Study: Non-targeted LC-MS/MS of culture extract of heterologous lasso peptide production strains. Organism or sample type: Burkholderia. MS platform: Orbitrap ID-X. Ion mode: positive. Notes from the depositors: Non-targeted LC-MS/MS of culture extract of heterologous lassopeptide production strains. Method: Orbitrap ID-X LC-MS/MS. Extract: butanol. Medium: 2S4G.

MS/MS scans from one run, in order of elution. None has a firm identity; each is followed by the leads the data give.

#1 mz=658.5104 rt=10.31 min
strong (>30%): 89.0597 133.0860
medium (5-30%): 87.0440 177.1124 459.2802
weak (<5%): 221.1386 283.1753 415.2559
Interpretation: Ion C33H72NO11+, likely [M+NH4]+ of C33H68O11; structure open. Likely class: Organooxygen compounds. Confidence 0.78.
Chance of each structure for C33H68O11 [M+NH4]+: C13-Alcohol-10-ethoxylate, CCCCCCCCCCCCCOCCOCCOCCOCCOCCOCCOCCOCCOCCOCCO, p=0.23 | CCCCCCCCCCCC(C)OCCOCCOCCOCCOCCOCCOCCOCCOCCOCCO, p=0.20 | CC(C)CCCCCCCCCCOCCOCCOCCOCCOCCOCCOCCOCCOCCOCCO, p=0.05 | something else, p=0.52
Peaks: 459.2802: C20H43O11+ | 177.1124: C8H17O4+ | 133.0860: C6H13O3+ | 89.0597: C4H9O2+ | 87.0440: C4H7O2+

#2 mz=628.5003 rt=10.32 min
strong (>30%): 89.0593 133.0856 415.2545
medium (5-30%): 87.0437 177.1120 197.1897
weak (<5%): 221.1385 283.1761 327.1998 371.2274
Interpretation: Tentatively CCCCCCCCCCCCCCOCCOCCOCCOCCOCCOCCOCCOCCOCCO or a related isomer (C32H66O10, [M+NH4]+). Likely class: Organooxygen compounds. Confidence 0.65.
Chance of each structure for C32H66O10 [M+NH4]+: CCCCCCCCCCCCCCOCCOCCOCCOCCOCCOCCOCCOCCOCCO, p=0.65 | something else, p=0.35
Peaks: 415.2545: C18H39O10+ | 197.1897: C13H25O+ | 177.1120: C8H17O4+ | 133.0856: C6H13O3+ | 89.0593: C4H9O2+ | 87.0437: C4H7O2+

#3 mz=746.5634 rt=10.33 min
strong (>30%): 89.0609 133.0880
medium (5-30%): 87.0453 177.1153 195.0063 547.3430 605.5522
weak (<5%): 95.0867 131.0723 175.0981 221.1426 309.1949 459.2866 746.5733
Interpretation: Ion formula probably C37H80NO13+. A better scan would help confirm this.

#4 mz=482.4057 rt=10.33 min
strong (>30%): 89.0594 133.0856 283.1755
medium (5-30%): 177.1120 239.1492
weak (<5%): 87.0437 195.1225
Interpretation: Ion C25H56NO7+, likely [M+NH4]+ of C25H52O7; structure open. Likely class: Organooxygen compounds. Confidence 0.89.
Chance of each structure for C25H52O7 [M+NH4]+: CCCCCCCCCCCCCOCCOCCOCCOCCOCCOCCO, p=0.27 | CCCCCCCCCCCC(C)OCCOCCOCCOCCOCCOCCO (in silico), p=0.08 | something else, p=0.65
Peaks: 283.1755: C12H27O7+ | 239.1492: C10H23O6+ | 195.1225: C8H19O5+

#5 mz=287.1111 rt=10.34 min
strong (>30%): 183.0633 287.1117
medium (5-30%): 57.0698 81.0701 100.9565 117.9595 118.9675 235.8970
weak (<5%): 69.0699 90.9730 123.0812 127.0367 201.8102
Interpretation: Fragments with one fitting formula: 123.0812 C8H11O+, 81.0701 C6H9+, 57.0698 C4H9+. Ranked ion formulas (unconfirmed): C11H20NaO7+ 0.09. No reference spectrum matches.

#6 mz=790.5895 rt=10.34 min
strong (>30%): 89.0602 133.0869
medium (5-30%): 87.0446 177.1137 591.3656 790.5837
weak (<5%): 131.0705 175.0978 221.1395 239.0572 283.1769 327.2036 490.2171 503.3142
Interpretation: Likely CC(O)COC(C)COC(C)COC(C)COC(C)COC(C)COC(C)COC(C)COC(C)COC(C)COC(C)COC(C)COC(C)CO (C39H80O14, [M+NH4]+). Likely class: Organooxygen compounds. A better scan would help confirm this. Confidence 0.71.
Chance of each structure for C39H80O14 [M+NH4]+: CC(O)COC(C)COC(C)COC(C)COC(C)COC(C)COC(C)COC(C)COC(C)COC(C)COC(C)COC(C)COC(C)CO, p=0.71 | something else, p=0.29
Peaks: 790.5837: precursor | 133.0869: C6H13O3+ | 131.0705: C6H11O3+ | 89.0602: C4H9O2+ | 87.0446: C4H7O2+

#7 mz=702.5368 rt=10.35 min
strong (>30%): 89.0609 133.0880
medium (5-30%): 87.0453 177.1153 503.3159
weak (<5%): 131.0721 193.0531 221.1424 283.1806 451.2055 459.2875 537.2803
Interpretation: Ion formula probably C35H76NO12+.

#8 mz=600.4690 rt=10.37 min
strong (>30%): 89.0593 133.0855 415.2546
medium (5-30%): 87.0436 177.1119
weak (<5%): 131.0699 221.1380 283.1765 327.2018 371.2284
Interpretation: [M+NH4]+ of C30H62O10; probably Polidocanol, CCCCCCCCCCCCOCCOCCOCCOCCOCCOCCOCCOCCOCCO or a near isomer. Likely class: Organooxygen compounds. Confidence 0.86.
Chance of each structure for C30H62O10 [M+NH4]+: Polidocanol, CCCCCCCCCCCCOCCOCCOCCOCCOCCOCCOCCOCCOCCO, p=0.86 | something else, p=0.14
Peaks: 415.2546: C18H39O10+ | 371.2284: C16H35O9+ | 177.1119: C8H17O4+ | 133.0855: C6H13O3+ | 89.0593: C4H9O2+ | 87.0436: C4H7O2+

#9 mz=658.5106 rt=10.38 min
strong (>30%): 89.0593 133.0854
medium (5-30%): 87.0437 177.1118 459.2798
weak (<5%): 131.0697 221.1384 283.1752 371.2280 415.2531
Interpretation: Ion C33H72NO11+, likely [M+NH4]+ of C33H68O11; structure open. Likely class: Organooxygen compounds. Confidence 0.78.
Chance of each structure for C33H68O11 [M+NH4]+: C13-Alcohol-10-ethoxylate, CCCCCCCCCCCCCOCCOCCOCCOCCOCCOCCOCCOCCOCCOCCO, p=0.23 | CCCCCCCCCCCC(C)OCCOCCOCCOCCOCCOCCOCCOCCOCCOCCO, p=0.20 | CC(C)CCCCCCCCCCOCCOCCOCCOCCOCCOCCOCCOCCOCCOCCO, p=0.05 | something else, p=0.52
Peaks: 459.2798: C20H43O11+ | 177.1118: C8H17O4+ | 133.0854: C6H13O3+ | 89.0593: C4H9O2+ | 87.0437: C4H7O2+

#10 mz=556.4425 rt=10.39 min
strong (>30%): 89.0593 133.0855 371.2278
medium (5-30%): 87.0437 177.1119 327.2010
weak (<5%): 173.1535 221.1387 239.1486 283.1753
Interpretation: [M+NH4]+ of C28H58O9; probably Octaethylene glycol monododecyl ether, CCCCCCCCCCCCOCCOCCOCCOCCOCCOCCOCCOCCO or a near isomer. Likely class: Organooxygen compounds. Confidence 0.71.
Chance of each structure for C28H58O9 [M+NH4]+: Octaethylene glycol monododecyl ether, CCCCCCCCCCCCOCCOCCOCCOCCOCCOCCOCCOCCO, p=0.71 | something else, p=0.29
Peaks: 371.2278: C16H35O9+ | 327.2010: C14H31O8+ | 283.1753: C12H27O7+ | 177.1119: C8H17O4+ | 133.0855: C6H13O3+ | 89.0593: C4H9O2+ | 87.0437: C4H7O2+

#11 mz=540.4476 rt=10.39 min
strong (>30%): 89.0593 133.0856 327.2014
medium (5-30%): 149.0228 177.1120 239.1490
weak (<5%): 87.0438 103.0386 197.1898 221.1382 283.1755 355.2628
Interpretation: Tentatively CCCCCCCCCCCCCCOCCOCCOCCOCCOCCOCCOCCO or a related isomer (C28H58O8, [M+NH4]+). Likely class: Organooxygen compounds. Confidence 0.60.
Chance of each structure for C28H58O8 [M+NH4]+: CCCCCCCCCCCCCCOCCOCCOCCOCCOCCOCCOCCO, p=0.60 | something else, p=0.40
Peaks: 327.2014: C14H31O8+ | 283.1755: C12H27O7+ | 239.1490: C10H23O6+ | 197.1898: C13H25O+ | 87.0438: C4H7O2+

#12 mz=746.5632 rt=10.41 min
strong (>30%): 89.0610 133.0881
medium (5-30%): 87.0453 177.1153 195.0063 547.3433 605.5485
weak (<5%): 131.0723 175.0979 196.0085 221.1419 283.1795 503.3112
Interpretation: Ion formula probably C37H80NO13+. A better scan would help confirm this.

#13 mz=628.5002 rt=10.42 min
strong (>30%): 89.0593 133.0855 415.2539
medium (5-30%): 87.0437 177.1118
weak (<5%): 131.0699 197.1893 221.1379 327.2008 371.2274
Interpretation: Tentatively CCCCCCCCCCCCCCOCCOCCOCCOCCOCCOCCOCCOCCOCCO or a related isomer (C32H66O10, [M+NH4]+). Likely class: Organooxygen compounds. Confidence 0.66.
Chance of each structure for C32H66O10 [M+NH4]+: CCCCCCCCCCCCCCOCCOCCOCCOCCOCCOCCOCCOCCOCCO, p=0.66 | something else, p=0.34
Peaks: 415.2539: C18H39O10+ | 177.1118: C8H17O4+ | 133.0855: C6H13O3+ | 89.0593: C4H9O2+ | 87.0437: C4H7O2+

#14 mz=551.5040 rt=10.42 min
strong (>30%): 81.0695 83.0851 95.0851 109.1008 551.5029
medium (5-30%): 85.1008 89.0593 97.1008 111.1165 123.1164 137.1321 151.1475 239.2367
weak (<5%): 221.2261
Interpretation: Ion formula probably C35H67O4+. Likely class: Glycerolipids. Confidence 0.70.
Peaks: 551.5029: precursor | 239.2367: C16H31O+ | 221.2261: C16H29+ | 151.1475: C11H19+ | 137.1321: C10H17+ | 123.1164: C9H15+ | 111.1165: C8H15+ | 109.1008: C8H13+ | 97.1008: C7H13+ | 95.0851: C7H11+ | 85.1008: C6H13+ | 83.0851: C6H11+ | 81.0695: C6H9+

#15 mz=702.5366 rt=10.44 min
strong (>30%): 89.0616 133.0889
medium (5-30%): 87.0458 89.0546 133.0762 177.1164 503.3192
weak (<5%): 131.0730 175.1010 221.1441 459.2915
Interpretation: Ion formula probably C35H76NO12+. Much of the strong signal is not assigned to this ion.

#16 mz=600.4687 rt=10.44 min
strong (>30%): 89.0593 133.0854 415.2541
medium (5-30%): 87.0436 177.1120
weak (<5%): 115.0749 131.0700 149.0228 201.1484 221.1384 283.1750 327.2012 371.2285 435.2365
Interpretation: [M+NH4]+ of C30H62O10; probably Polidocanol, CCCCCCCCCCCCOCCOCCOCCOCCOCCOCCOCCOCCOCCO or a near isomer. Likely class: Organooxygen compounds. Confidence 0.85.
Chance of each structure for C30H62O10 [M+NH4]+: Polidocanol, CCCCCCCCCCCCOCCOCCOCCOCCOCCOCCOCCOCCOCCO, p=0.85 | something else, p=0.15
Peaks: 415.2541: C18H39O10+ | 177.1120: C8H17O4+ | 133.0854: C6H13O3+ | 89.0593: C4H9O2+ | 87.0436: C4H7O2+

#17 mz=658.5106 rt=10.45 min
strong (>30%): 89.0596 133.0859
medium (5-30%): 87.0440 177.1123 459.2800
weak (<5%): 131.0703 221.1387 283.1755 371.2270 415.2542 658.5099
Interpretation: Ion C33H72NO11+, likely [M+NH4]+ of C33H68O11; structure open. Likely class: Organooxygen compounds. Confidence 0.78.
Chance of each structure for C33H68O11 [M+NH4]+: C13-Alcohol-10-ethoxylate, CCCCCCCCCCCCCOCCOCCOCCOCCOCCOCCOCCOCCOCCOCCO, p=0.23 | CCCCCCCCCCCC(C)OCCOCCOCCOCCOCCOCCOCCOCCOCCOCCO, p=0.20 | CC(C)CCCCCCCCCCOCCOCCOCCOCCOCCOCCOCCOCCOCCOCCO, p=0.05 | something else, p=0.52
Peaks: 658.5099: precursor | 459.2800: C20H43O11+ | 221.1387: C10H21O5+ | 177.1123: C8H17O4+ | 133.0859: C6H13O3+ | 89.0596: C4H9O2+ | 87.0440: C4H7O2+

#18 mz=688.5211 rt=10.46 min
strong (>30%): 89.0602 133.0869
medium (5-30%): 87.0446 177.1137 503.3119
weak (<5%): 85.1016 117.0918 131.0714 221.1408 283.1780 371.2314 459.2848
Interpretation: Ion C34H74NO12+, likely [M+NH4]+ of C34H70O12; structure open. Likely class: Organooxygen compounds. Confidence 0.89.
Chance of each structure for C34H70O12 [M+NH4]+: CCCCCCCCCCCCOCCOCCOCCOCCOCCOCCOCCOCCOCCOCCOCCO, p=0.36 | CCCCCCCCCCC(C)OCCOCCOCCOCCOCCOCCOCCOCCOCCOCCOCCO (in silico), p=0.04 | something else, p=0.60
Peaks: 133.0869: C6H13O3+ | 89.0602: C4H9O2+ | 87.0446: C4H7O2+

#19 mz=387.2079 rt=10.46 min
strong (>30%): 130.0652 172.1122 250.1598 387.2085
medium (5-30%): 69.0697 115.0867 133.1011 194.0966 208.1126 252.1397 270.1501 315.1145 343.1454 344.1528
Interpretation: Ion formula probably C25H27N2O2+. Confidence 0.58.
Chance of each structure for C25H26N2O2 [M+H]+: CC1(C)c2c(ccc3ccccc23)N(CCC(=O)O)C1C=CNc1ccccc1, p=0.21 | [(E)-7-phenyl-7-pyridin-3-ylhept-6-enyl] N-phenylcarbamate, O=C(Nc1ccccc1)OCCCCCC=C(c1ccccc1)c1cccnc1, p=0.11 | something else, p=0.68
Peaks: 387.2085: precursor | 344.1528: C22H20N2O2+• | 343.1454: C22H19N2O2+ loss of C3H8 | 270.1501: C17H20NO2+ | 250.1598: C18H20N+ | 208.1126: C15H14N+ | 194.0966: C14H12N+ | 172.1122: C12H14N+ | 133.1011: C10H13+ | 130.0652: C9H8N+ | 115.0867: C5H11N2O+ | 69.0697: C5H9+

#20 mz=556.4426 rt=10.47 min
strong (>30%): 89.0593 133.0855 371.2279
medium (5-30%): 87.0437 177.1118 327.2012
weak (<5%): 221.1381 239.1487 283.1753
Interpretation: [M+NH4]+ of C28H58O9; probably Octaethylene glycol monododecyl ether, CCCCCCCCCCCCOCCOCCOCCOCCOCCOCCOCCOCCO or a near isomer. Likely class: Organooxygen compounds. Confidence 0.71.
Chance of each structure for C28H58O9 [M+NH4]+: Octaethylene glycol monododecyl ether, CCCCCCCCCCCCOCCOCCOCCOCCOCCOCCOCCOCCO, p=0.71 | something else, p=0.29
Peaks: 371.2279: C16H35O9+ | 327.2012: C14H31O8+ | 283.1753: C12H27O7+ | 177.1118: C8H17O4+ | 133.0855: C6H13O3+ | 89.0593: C4H9O2+ | 87.0437: C4H7O2+

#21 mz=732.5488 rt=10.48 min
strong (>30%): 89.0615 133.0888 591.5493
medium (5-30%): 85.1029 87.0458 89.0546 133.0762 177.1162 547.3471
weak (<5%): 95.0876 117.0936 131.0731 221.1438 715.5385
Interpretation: Ion formula probably C36H78NO13+. A better scan would help confirm this. Much of the strong signal is not assigned to this ion.

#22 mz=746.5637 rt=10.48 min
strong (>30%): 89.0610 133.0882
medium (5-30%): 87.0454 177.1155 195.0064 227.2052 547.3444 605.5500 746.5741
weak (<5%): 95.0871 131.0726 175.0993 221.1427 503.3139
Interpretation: Ion formula probably C37H80NO13+. A better scan would help confirm this.

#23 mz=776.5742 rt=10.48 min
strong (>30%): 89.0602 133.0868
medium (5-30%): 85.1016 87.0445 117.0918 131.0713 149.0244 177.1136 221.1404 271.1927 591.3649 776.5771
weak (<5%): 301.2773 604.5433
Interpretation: Ion formula probably C38H82NO14+. Likely class: Organooxygen compounds. Confidence 0.50.
Chance of each structure for C38H78O14 [M+NH4]+: CCCCCCCCCCCCOCCOCCOCCOCCOCCOCCOCCOCCOCCOCCOCCOCCOCCO, p=0.42 | something else, p=0.58
Peaks: 776.5771: precursor | 149.0244: C8H5O3+ | 133.0868: C6H13O3+ | 131.0713: C6H11O3+ | 117.0918: C6H13O2+ | 89.0602: C4H9O2+ | 87.0445: C4H7O2+ | 85.1016: C6H13+

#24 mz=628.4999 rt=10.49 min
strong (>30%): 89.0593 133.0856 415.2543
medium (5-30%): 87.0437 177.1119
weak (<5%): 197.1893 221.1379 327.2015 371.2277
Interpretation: Tentatively CCCCCCCCCCCCCCOCCOCCOCCOCCOCCOCCOCCOCCOCCO or a related isomer (C32H66O10, [M+NH4]+). Likely class: Organooxygen compounds. Confidence 0.66.
Chance of each structure for C32H66O10 [M+NH4]+: CCCCCCCCCCCCCCOCCOCCOCCOCCOCCOCCOCCOCCOCCO, p=0.66 | something else, p=0.34
Peaks: 415.2543: C18H39O10+ | 177.1119: C8H17O4+ | 133.0856: C6H13O3+ | 89.0593: C4H9O2+ | 87.0437: C4H7O2+

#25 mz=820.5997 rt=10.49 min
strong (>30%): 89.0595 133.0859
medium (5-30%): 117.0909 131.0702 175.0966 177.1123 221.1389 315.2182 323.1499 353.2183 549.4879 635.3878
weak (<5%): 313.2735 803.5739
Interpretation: Fragments with one fitting formula: 133.0859 C6H13O3+, 131.0702 C6H11O3+, 117.0909 C6H13O2+, 89.0595 C4H9O2+. No formula scored well. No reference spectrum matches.

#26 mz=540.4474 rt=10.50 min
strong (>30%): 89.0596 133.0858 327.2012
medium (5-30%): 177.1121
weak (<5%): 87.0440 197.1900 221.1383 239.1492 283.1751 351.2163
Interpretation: Tentatively CCCCCCCCCCCCCCOCCOCCOCCOCCOCCOCCOCCO or a related isomer (C28H58O8, [M+NH4]+). Likely class: Organooxygen compounds. Confidence 0.60.
Chance of each structure for C28H58O8 [M+NH4]+: CCCCCCCCCCCCCCOCCOCCOCCOCCOCCOCCOCCO, p=0.60 | something else, p=0.40
Peaks: 327.2012: C14H31O8+ | 283.1751: C12H27O7+ | 239.1492: C10H23O6+ | 87.0440: C4H7O2+

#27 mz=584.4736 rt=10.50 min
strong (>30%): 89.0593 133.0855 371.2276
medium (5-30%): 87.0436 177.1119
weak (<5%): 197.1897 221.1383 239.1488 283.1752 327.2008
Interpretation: Tentatively CCCCCCCCCCCCCCOCCOCCOCCOCCOCCOCCOCCOCCO or a related isomer (C30H62O9, [M+NH4]+). Likely class: Organooxygen compounds. Confidence 0.60.
Chance of each structure for C30H62O9 [M+NH4]+: CCCCCCCCCCCCCCOCCOCCOCCOCCOCCOCCOCCOCCO, p=0.60 | something else, p=0.40
Peaks: 371.2276: C16H35O9+ | 283.1752: C12H27O7+ | 177.1119: C8H17O4+ | 133.0855: C6H13O3+ | 89.0593: C4H9O2+ | 87.0436: C4H7O2+

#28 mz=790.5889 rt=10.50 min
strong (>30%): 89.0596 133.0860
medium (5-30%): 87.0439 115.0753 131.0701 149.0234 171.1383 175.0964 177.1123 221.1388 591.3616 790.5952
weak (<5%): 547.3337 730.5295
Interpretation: Ion C39H84NO14+, likely [M+NH4]+ of C39H80O14; structure open. Likely class: Organooxygen compounds. Confidence 0.76.
Chance of each structure for C39H80O14 [M+NH4]+: CCCCCCCCCCCCCOCCOCCOCCOCCOCCOCCOCCOCCOCCOCCOCCOCCOCCO, p=0.30 | CCCCCCCCCCCC(C)OCCOCCOCCOCCOCCOCCOCCOCCOCCOCCOCCOCCOCCO (in silico), p=0.04 | CC(C)CCCCCCCCCCOCCOCCOCCOCCOCCOCCOCCOCCOCCOCCOCCOCCOCCO, p=0.04 | something else, p=0.62
Peaks: 790.5952: precursor | 730.5295: C36H76NO13+ loss of C3H8O | 547.3337: C24H51O13+ | 221.1388: C10H21O5+ | 177.1123: C8H17O4+ | 175.0964: C8H15O4+ | 171.1383: C10H19O2+ | 149.0234: C8H5O3+ | 133.0860: C6H13O3+ | 131.0701: C6H11O3+ | 115.0753: C6H11O2+ | 89.0596: C4H9O2+ | 87.0439: C4H7O2+

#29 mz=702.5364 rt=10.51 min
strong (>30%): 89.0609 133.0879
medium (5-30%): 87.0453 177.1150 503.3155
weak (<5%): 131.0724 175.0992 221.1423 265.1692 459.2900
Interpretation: Ion formula probably C35H76NO12+.
